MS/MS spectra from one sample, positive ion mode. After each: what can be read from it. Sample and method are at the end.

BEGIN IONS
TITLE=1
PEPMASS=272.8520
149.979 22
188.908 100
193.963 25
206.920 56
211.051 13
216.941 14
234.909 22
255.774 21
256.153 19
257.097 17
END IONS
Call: Likely inorganic or metal-containing ion. (p = 0.65). Retention 0.4 min.

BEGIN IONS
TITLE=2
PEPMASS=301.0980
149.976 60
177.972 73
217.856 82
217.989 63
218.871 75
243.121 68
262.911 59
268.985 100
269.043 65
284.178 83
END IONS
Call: Formula: undetermined. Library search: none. Retention 0.5 min.

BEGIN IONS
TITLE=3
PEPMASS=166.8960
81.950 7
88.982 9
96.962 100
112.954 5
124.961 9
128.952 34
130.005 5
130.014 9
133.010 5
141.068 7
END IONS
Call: Likely inorganic or metal-containing ion. (p = 0.80). Retention 0.5 min.

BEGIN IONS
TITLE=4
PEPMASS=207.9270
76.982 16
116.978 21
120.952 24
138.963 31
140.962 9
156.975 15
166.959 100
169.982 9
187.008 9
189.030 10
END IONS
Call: Likely inorganic or metal-containing ion. (p = 0.65). Retention 0.5 min.

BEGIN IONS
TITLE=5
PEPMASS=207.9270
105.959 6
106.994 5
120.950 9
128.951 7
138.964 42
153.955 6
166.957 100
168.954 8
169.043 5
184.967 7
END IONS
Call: Likely inorganic or metal-containing ion. (p = 0.80). Retention 0.5 min.

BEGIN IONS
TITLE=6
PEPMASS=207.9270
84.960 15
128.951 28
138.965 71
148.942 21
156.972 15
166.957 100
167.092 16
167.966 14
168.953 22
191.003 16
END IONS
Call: Likely inorganic or metal-containing ion. This scan alone may not settle the call. (p = 0.78). Retention 0.5 min.

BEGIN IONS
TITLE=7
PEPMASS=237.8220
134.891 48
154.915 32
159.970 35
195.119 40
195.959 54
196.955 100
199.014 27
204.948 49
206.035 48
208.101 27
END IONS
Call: Likely inorganic or metal-containing ion. (p = 0.65). Retention 0.5 min.

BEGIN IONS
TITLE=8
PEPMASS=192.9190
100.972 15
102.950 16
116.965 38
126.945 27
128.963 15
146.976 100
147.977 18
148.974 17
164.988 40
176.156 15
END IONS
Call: Likely inorganic or metal-containing ion. (p = 0.65). Retention 0.5 min.

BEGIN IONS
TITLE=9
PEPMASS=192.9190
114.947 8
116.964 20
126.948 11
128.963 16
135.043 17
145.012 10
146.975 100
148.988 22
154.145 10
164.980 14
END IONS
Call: Likely inorganic or metal-containing ion. (p = 0.65). Retention 0.5 min.

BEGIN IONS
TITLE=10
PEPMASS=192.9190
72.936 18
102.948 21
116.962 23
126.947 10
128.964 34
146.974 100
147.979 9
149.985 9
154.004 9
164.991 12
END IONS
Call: Likely inorganic or metal-containing ion. (p = 0.65). Retention 0.5 min.

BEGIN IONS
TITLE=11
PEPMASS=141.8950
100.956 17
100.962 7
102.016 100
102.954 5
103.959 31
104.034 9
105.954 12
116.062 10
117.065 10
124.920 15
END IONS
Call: Formula: undetermined. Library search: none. Retention 0.6 min.

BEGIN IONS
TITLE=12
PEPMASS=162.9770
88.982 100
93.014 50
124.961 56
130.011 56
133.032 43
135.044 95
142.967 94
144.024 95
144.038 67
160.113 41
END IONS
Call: Formula: undetermined. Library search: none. Retention 0.6 min.

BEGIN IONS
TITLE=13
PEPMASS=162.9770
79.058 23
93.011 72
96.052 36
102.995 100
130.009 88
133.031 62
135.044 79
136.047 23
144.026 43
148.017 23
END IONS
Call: Formula: undetermined. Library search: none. Retention 0.6 min.

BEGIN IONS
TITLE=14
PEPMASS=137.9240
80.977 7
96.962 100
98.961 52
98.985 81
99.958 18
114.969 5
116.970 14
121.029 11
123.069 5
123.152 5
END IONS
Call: Likely inorganic or metal-containing ion. (p = 0.80). Retention 0.7 min.

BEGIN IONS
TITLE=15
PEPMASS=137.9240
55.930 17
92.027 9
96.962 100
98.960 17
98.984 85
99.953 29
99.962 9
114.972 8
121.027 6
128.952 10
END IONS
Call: Likely inorganic or metal-containing ion. (p = 0.80). Retention 0.7 min.

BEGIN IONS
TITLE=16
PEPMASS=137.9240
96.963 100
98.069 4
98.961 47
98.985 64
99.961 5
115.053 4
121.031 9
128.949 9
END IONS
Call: Likely inorganic or metal-containing ion. (p = 0.80). Retention 0.7 min.

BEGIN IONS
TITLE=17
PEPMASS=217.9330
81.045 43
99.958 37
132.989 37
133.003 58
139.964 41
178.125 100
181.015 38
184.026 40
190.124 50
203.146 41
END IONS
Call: Formula: undetermined. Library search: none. Retention 0.8 min.

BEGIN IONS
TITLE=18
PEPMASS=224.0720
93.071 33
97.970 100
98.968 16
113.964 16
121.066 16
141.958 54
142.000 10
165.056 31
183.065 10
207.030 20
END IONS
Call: Reads as iron adduct ion (FeC8H16N4+). (p = 0.58). Retention 0.8 min.

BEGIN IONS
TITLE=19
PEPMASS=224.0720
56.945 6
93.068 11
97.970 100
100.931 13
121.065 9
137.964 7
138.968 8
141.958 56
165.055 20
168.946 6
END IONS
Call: Reads as iron adduct ion (FeC8H16N4+). (p = 0.58). Retention 0.8 min.

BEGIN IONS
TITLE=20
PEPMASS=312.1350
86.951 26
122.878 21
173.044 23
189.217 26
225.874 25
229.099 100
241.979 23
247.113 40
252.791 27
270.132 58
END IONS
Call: Tentative composition C17H18N3O3+. Much of the strong signal is not assigned to this ion. Retention 0.8 min.

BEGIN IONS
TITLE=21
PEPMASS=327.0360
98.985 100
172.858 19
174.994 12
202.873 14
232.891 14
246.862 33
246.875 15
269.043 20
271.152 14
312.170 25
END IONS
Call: Likely inorganic or metal-containing ion. (p = 0.65). Retention 1.1 min.

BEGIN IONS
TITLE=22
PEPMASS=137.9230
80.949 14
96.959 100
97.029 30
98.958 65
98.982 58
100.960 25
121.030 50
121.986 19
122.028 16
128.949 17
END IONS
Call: Likely inorganic or metal-containing ion. (p = 0.80). Retention 1.2 min.

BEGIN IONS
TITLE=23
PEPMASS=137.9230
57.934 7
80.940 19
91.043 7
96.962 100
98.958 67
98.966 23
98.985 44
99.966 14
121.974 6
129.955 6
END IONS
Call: Likely inorganic or metal-containing ion. This scan alone may not settle the call. (p = 0.78). Retention 1.2 min.

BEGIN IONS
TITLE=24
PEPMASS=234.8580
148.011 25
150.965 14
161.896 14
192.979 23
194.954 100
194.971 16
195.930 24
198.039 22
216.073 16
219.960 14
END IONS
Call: Likely inorganic or metal-containing ion. (p = 0.65). Retention 1.2 min.

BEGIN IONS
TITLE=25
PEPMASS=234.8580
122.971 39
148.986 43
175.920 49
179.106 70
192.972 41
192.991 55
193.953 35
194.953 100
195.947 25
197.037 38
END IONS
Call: Formula: undetermined. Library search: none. Retention 1.2 min.

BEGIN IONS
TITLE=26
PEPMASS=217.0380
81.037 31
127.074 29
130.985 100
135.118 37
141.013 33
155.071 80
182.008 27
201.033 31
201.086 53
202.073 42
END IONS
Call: Formula: undetermined. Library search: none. Retention 1.5 min.

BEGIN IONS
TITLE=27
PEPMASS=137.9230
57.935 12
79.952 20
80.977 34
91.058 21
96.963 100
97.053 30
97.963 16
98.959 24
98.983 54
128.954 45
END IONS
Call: Likely inorganic or metal-containing ion. (p = 0.65). Retention 1.7 min.

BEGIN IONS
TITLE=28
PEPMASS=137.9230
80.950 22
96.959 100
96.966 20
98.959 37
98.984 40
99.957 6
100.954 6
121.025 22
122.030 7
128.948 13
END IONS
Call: Likely inorganic or metal-containing ion. (p = 0.80). Retention 1.7 min.

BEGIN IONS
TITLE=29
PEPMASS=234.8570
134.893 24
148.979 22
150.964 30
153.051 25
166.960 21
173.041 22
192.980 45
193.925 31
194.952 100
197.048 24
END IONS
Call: Formula: undetermined. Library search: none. Retention 1.7 min.

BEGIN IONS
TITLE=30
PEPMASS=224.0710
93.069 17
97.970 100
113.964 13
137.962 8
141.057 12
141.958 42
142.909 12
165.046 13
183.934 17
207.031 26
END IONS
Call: Likely inorganic or metal-containing ion. This scan alone may not settle the call. (p = 0.68). Retention 2.0 min.

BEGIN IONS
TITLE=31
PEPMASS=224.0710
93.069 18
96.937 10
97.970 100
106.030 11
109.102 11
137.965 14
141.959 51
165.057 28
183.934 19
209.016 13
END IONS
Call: Likely inorganic or metal-containing ion. This scan alone may not settle the call. (p = 0.73). Retention 2.0 min.

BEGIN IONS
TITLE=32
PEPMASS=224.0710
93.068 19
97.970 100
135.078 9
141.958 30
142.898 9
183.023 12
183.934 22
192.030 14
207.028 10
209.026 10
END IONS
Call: Likely inorganic or metal-containing ion. This scan alone may not settle the call. (p = 0.73). Retention 2.0 min.

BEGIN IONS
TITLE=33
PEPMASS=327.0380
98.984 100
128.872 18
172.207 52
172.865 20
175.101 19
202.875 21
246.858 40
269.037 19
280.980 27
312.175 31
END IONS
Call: Formula: undetermined. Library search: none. Retention 2.1 min.

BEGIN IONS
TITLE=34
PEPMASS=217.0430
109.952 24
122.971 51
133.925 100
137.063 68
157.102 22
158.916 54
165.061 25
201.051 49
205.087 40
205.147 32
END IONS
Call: Formula: undetermined. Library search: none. Retention 2.1 min.

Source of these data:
Study organism: Lecanicillium psalliotae
Acquired on: Xevo TQ MS
Study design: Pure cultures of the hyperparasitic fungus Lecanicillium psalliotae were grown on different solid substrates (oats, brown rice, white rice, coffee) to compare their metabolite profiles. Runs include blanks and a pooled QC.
Sample: strain: H35
Title: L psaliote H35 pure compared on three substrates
